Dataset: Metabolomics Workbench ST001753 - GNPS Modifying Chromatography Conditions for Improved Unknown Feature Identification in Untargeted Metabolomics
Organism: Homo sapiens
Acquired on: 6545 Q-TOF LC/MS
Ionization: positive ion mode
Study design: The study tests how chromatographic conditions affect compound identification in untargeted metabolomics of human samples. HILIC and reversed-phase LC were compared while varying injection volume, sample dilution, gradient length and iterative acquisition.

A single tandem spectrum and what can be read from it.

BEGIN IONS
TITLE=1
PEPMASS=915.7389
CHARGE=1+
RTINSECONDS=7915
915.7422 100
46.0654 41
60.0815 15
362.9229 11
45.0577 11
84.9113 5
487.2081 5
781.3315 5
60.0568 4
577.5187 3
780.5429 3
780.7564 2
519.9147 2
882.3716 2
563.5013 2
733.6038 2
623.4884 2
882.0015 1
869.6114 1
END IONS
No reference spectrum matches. Formula: undetermined. Fragments with one fitting formula: 60.0815 C3H10N+, 46.0654 C2H8N+.
